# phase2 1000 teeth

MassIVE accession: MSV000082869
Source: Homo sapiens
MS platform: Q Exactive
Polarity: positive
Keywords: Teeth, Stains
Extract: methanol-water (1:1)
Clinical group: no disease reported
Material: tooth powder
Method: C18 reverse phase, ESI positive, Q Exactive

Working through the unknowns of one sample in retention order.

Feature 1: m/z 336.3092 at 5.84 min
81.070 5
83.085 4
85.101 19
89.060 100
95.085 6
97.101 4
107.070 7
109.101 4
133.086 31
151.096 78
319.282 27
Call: [M+NH4]+ of C18H38O4; probably Triethylene Glycol Monododecyl Ether, CCCCCCCCCCCCOCCOCCOCCO or a near isomer. Class: Organooxygen compounds. Estimated probability 0.72.
Ranked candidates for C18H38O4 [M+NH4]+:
- Triethylene Glycol Monododecyl Ether, CCCCCCCCCCCCOCCOCCOCCO (72%)
- 2-[2-[2-(10-methylundecoxy)ethoxy]ethoxy]ethanol, CC(C)CCCCCCCCCOCCOCCOCCO (6%)
- 2-[2-[2-(3-methylundecoxy)ethoxy]ethoxy]ethanol, CCCCCCCCC(C)CCOCCOCCOCCO (5%)
- 2-[2-[2-(9-methylundecoxy)ethoxy]ethoxy]ethanol, CCC(C)CCCCCCCCOCCOCCOCCO (4%)
- 2-[2-[2-(5-methylundecoxy)ethoxy]ethoxy]ethanol, CCCCCCC(C)CCCCOCCOCCOCCO (3%)
- other (10%)
Fragment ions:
- 319.282: C18H39O4+ loss of NH3
- 151.096: C6H15O4+
- 107.070: C4H11O3+
- 95.085: C7H11+
- 85.101: C6H13+
- 83.085: C6H11+
- 81.070: C6H9+

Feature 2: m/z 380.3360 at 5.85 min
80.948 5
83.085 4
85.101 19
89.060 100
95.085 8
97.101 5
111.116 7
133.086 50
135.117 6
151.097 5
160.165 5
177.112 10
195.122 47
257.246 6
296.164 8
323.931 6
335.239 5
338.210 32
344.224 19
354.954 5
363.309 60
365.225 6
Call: [M+NH4]+ of C20H42O5; probably 3,6,9,12-Tetraoxatetracosan-1-ol, CCCCCCCCCCCCOCCOCCOCCOCCO or a near isomer. Class: Organooxygen compounds. Estimated probability 0.80.
Ranked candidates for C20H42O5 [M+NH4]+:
- 3,6,9,12-Tetraoxatetracosan-1-ol, CCCCCCCCCCCCOCCOCCOCCOCCO (80%)
- 2-[2-[2-[2-(3-methylundecoxy)ethoxy]ethoxy]ethoxy]ethanol, CCCCCCCCC(C)CCOCCOCCOCCOCCO (6%)
- other (14%)
Fragment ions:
- 363.309: C20H43O5+ loss of NH3
- 195.122: C8H19O5+
- 151.097: C6H15O4+
- 135.117: C10H15+
- 111.116: C8H15+
- 97.101: C7H13+
- 95.085: C7H11+
- 85.101: C6H13+
- 83.085: C6H11+

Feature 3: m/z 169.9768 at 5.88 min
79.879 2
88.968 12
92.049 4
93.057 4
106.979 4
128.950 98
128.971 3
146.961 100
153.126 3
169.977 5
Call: Reads as inorganic or metal-containing ion. Estimated probability 0.80.

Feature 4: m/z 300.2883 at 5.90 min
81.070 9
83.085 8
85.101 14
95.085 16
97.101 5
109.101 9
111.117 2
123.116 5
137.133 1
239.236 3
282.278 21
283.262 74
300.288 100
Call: [M+H]+ of C18H37NO2; probably Palmitoylethanolamide, CCCCCCCCCCCCCCCC(=O)NCCO or a near isomer. Estimated probability 0.76.
Ranked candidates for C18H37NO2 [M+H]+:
- Palmitoylethanolamide, CCCCCCCCCCCCCCCC(=O)NCCO (76%)
- 2-aminoethyl hexadecanoate, CCCCCCCCCCCCCCCC(=O)OCCN (4%)
- other (20%)
Fragment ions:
- 300.288: C18H38NO2+ precursor
- 283.262: C18H35O2+ loss of NH3
- 282.278: C18H36NO+ loss of H2O
- 239.236: C16H31O+ loss of C2H7NO
- 123.116: C9H15+
- 109.101: C8H13+
- 97.101: C7H13+
- 95.085: C7H11+
- 85.101: C6H13+
- 83.085: C6H11+
- 81.070: C6H9+

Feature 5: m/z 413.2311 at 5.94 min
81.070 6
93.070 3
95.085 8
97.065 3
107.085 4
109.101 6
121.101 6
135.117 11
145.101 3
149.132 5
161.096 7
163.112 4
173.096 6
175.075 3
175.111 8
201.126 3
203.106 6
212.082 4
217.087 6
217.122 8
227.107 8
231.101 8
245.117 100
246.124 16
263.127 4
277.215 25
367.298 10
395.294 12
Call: Tentative composition C25H33O5+. Estimated probability 0.81.
Fragment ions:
- 277.215: C18H29O2+
- 246.124: C15H18O3+•
- 245.117: C15H17O3+
- 231.101: C14H15O3+
- 227.107: C15H15O2+
- 217.122: C14H17O2+
- 203.106: C13H15O2+
- 175.111: C12H15O+
- 173.096: C12H13O+
- 163.112: C11H15O+
- 161.096: C11H13O+
- 149.132: C11H17+
- 135.117: C10H15+
- 121.101: C9H13+
- 109.101: C8H13+
- 107.085: C8H11+
- 95.085: C7H11+
- 81.070: C6H9+

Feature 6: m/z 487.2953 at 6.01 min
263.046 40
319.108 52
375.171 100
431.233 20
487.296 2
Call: Tentatively CC(C)(C)c1cc2c(c(C(C)(C)C)c1)OP(=O)(O)Oc1c(cc(C(C)(C)C)cc1C(C)(C)C)C2 (C29H43O4P, [M+H]+). Class: Organic phosphoric acids and derivatives. Estimated probability 0.54.
Ranked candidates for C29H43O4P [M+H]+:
- CC(C)(C)c1cc2c(c(C(C)(C)C)c1)OP(=O)(O)Oc1c(cc(C(C)(C)C)cc1C(C)(C)C)C2 (54%)
- CC(C)(C)c1ccc2c(C(C)(C)C)c1Cc1c(C(C)(C)C)ccc(c1C(C)(C)C)OP(=O)(O)O2 (4%)
- COP1(=O)Oc2c(cc(C(C)(C)C)cc2C(C)(C)C)-c2cc(C(C)(C)C)cc(C(C)(C)C)c2O1 (4%)
- CC(C)(C)c1cc2c(c(C(C)(C)C)c1)Cc1c(cc(C(C)(C)C)cc1C(C)(C)C)OP(=O)(O)O2 (4%)
- other (34%)
Fragment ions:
- 487.296: C29H44O4P+ precursor
- 431.233: C25H36O4P+ loss of C4H8
- 375.171: C21H28O4P+
- 319.108: C17H20O4P+
- 263.046: C13H12O4P+

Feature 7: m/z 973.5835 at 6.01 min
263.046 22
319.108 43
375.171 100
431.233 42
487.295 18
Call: Tentative composition C58H87O8P2+. Estimated probability 0.83.
Ranked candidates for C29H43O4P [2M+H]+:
- CC(C)(C)c1cc2c(c(C(C)(C)C)c1)OP(=O)(O)Oc1c(cc(C(C)(C)C)cc1C(C)(C)C)C2 (30%)
- other (70%)
Fragment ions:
- 375.171: C21H28O4P+
- 319.108: C17H20O4P+
- 263.046: C13H12O4P+

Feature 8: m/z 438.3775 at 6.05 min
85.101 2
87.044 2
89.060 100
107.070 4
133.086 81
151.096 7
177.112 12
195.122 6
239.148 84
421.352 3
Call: C23H52NO6+; most likely C23H48O6 as [M+NH4]+. No structure assigned. Class: Organooxygen compounds. Estimated probability 0.89.
Ranked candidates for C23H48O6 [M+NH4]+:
- 2-[2-[2-[2-(2-tridecoxyethoxy)ethoxy]ethoxy]ethoxy]ethanol, CCCCCCCCCCCCCOCCOCCOCCOCCOCCO (20%)
- CCCCCCCCCCCC(C)OCCOCCOCCOCCOCCO (in silico) (11%)
- other (69%)
Fragment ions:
- 239.148: C10H23O6+
- 195.122: C8H19O5+
- 151.096: C6H15O4+

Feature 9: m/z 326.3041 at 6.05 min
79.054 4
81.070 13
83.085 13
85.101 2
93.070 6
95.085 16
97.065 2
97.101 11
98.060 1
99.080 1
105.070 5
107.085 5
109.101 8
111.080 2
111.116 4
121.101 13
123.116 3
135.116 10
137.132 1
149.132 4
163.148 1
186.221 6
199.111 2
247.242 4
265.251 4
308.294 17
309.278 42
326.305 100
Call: Tentatively the lipid NAE 18:1 (C20H39NO2, [M+H]+). Estimated probability 0.53.
Fragment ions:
- 326.305: C20H40NO2+ precursor
- 309.278: C20H37O2+ loss of NH3
- 308.294: C20H38NO+ loss of H2O
- 265.251: C18H33O+ loss of C2H7NO
- 247.242: C18H31+ loss of C2H9NO2
- 186.221: C12H28N+
- 149.132: C11H17+
- 135.116: C10H15+
- 123.116: C9H15+
- 121.101: C9H13+
- 111.116: C8H15+
- 111.080: C7H11O+
- 109.101: C8H13+
- 107.085: C8H11+
- 105.070: C8H9+
- 97.101: C7H13+
- 97.065: C6H9O+
- 95.085: C7H11+
- 93.070: C7H9+
- 85.101: C6H13+
- 83.085: C6H11+
- 81.070: C6H9+
- 79.054: C6H7+

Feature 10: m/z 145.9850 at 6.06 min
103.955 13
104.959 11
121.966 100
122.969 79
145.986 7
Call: Reads as inorganic or metal-containing ion. Estimated probability 0.80.

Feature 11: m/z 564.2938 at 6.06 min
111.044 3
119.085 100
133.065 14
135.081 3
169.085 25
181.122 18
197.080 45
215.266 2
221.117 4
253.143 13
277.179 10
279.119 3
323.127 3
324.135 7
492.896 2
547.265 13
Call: Tentative composition C31H43NNaO7+. This ion alone may not settle the call. Estimated probability 0.50.
Fragment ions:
- 547.265: C31H40NaO7+ loss of NH3
- 277.179: C17H25O3+
- 253.143: C14H21O4+
- 197.080: C10H13O4+
- 181.122: C11H17O2+
- 169.085: C9H13O3+
- 133.065: C9H9O+
- 119.085: C9H11+

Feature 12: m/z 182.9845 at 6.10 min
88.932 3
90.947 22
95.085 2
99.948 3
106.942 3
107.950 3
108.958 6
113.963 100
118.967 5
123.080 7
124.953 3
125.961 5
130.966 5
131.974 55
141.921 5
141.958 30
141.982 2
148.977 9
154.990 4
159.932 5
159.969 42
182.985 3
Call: Reads as inorganic or metal-containing ion. Estimated probability 0.80.

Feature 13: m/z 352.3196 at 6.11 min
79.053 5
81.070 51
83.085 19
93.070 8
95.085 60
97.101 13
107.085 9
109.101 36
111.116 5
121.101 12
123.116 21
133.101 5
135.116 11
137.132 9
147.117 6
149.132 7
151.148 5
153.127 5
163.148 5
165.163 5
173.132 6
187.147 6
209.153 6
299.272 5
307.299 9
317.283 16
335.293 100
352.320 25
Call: Tentatively the lipid FA 22:3 (C22H38O2, [M+NH4]+). Estimated probability 0.55.
Fragment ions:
- 352.320: C22H42NO2+ precursor
- 335.293: C22H39O2+ loss of NH3
- 317.283: C22H37O+ loss of H2O + NH3
- 307.299: C21H39O+ loss of CH3NO
- 299.272: C22H35+ loss of 2 H2O + NH3
- 209.153: C13H21O2+
- 187.147: C14H19+
- 173.132: C13H17+
- 165.163: C12H21+
- 163.148: C12H19+
- 153.127: C10H17O+
- 151.148: C11H19+
- 149.132: C11H17+
- 147.117: C11H15+
- 137.132: C10H17+
- 135.116: C10H15+
- 133.101: C10H13+
- 123.116: C9H15+
- 121.101: C9H13+
- 111.116: C8H15+
- 109.101: C8H13+
- 107.085: C8H11+
- 97.101: C7H13+
- 95.085: C7H11+
- 93.070: C7H9+
- 83.085: C6H11+
- 81.070: C6H9+
- 79.053: C6H7+

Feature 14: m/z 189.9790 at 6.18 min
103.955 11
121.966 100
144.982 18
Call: Reads as inorganic or metal-containing ion. Estimated probability 0.80.

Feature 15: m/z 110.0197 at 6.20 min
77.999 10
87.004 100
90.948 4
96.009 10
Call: Probably not a sample metabolite as such: magnesium adduct ion, MgC2H4N3O+. Estimated probability 0.92.

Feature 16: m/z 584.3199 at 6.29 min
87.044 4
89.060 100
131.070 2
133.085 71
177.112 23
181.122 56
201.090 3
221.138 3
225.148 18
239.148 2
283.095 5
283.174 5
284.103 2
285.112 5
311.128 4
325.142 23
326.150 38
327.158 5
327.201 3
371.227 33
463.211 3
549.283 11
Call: Tentative composition C33H46NO8+. This ion alone may not settle the call. Estimated probability 0.86.
Fragment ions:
- 549.283: C33H41O7+ loss of H2O + NH3
- 327.158: C20H23O4+
- 326.150: C20H22O4+•
- 325.142: C20H21O4+
- 311.128: C19H19O4+
- 285.112: C17H17O4+
- 283.174: C12H27O7+
- 283.095: C17H15O4+
- 225.148: C13H21O3+
- 181.122: C11H17O2+
- 87.044: C4H7O2+

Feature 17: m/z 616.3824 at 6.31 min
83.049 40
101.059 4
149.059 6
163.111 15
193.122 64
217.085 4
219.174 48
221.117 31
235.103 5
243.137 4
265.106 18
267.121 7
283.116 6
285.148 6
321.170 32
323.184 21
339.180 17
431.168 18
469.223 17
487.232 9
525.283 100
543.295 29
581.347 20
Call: C35H54NO8+; most likely C35H50O8 as [M+NH4]+. No structure assigned. Estimated probability 0.80.
Fragment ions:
- 581.347: C35H49O7+ loss of H2O + NH3
- 543.295: C31H43O8+ loss of C4H11N
- 487.232: C27H35O8+
- 431.168: C23H27O8+
- 339.180: C18H27O6+
- 323.184: C18H27O5+
- 321.170: C18H25O5+
- 285.148: C18H21O3+
- 283.116: C14H19O6+
- 267.121: C14H19O5+
- 265.106: C14H17O5+
- 243.137: C16H19O2+
- 221.117: C13H17O3+
- 219.174: C15H23O+
- 217.085: C13H13O3+
- 193.122: C12H17O2+
- 163.111: C11H15O+
- 149.059: C9H9O2+
- 101.059: C5H9O2+
- 83.049: C5H7O+

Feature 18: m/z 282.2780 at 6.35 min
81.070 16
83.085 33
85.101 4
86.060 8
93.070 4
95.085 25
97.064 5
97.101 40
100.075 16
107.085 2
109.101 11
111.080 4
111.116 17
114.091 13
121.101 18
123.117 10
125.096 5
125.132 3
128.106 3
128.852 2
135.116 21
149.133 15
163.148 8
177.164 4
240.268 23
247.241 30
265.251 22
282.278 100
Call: Tentatively the lipid FA 18:1 amide (C18H35NO, [M+H]+). Estimated probability 0.51.
Fragment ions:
- 282.278: C18H36NO+ precursor
- 265.251: C18H33O+ loss of NH3
- 247.241: C18H31+ loss of H2O + NH3
- 240.268: C16H34N+ loss of C2H2O
- 149.133: C11H17+
- 135.116: C10H15+
- 128.106: C7H14NO+
- 125.132: C9H17+
- 125.096: C8H13O+
- 123.117: C9H15+
- 121.101: C9H13+
- 114.091: C6H12NO+
- 111.116: C8H15+
- 111.080: C7H11O+
- 109.101: C8H13+
- 107.085: C8H11+
- 100.075: C5H10NO+
- 97.101: C7H13+
- 97.064: C6H9O+
- 95.085: C7H11+
- 93.070: C7H9+
- 86.060: C4H8NO+
- 85.101: C6H13+
- 83.085: C6H11+
- 81.070: C6H9+

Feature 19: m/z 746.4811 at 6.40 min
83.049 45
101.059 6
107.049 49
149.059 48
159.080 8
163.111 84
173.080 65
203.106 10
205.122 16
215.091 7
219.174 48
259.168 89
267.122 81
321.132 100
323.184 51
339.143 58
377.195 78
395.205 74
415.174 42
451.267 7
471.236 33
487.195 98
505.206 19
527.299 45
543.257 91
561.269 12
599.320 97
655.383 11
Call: C42H68NO10+; most likely C42H64O10 as [M+NH4]+. No structure assigned. Class: Benzene and substituted derivatives. Estimated probability 0.88.
Ranked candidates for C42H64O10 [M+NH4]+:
- CC(C)(C)c1cc(CCC(=O)OCC(CO)(COC(=O)CCO)COC(=O)CCc2cc(C(C)(C)C)c(O)c(C(C)(C)C)c2)cc(C(C)(C)C)c1O (in silico) (6%)
- CC(C)(C)c1cc(CCC(=O)OCC(CO)(COCCC(=O)O)COC(=O)CCc2cc(C(C)(C)C)c(O)c(C(C)(C)C)c2)cc(C(C)(C)C)c1O (in silico) (6%)
- other (88%)
Fragment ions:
- 561.269: C30H41O10+
- 527.299: C31H43O7+
- 505.206: C26H33O10+
- 471.236: C27H35O7+
- 451.267: C25H39O7+
- 415.174: C23H27O7+
- 395.205: C21H31O7+
- 377.195: C21H29O6+
- 339.143: C17H23O7+
- 323.184: C18H27O5+
- 321.132: C17H21O6+
- 267.122: C14H19O5+
- 259.168: C17H23O2+
- 219.174: C15H23O+
- 215.091: C10H15O5+
- 205.122: C13H17O2+
- 203.106: C13H15O2+
- 173.080: C8H13O4+
- 163.111: C11H15O+
- 159.080: C11H11O+
- 149.059: C9H9O2+
- 107.049: C7H7O+
- 101.059: C5H9O2+
- 83.049: C5H7O+
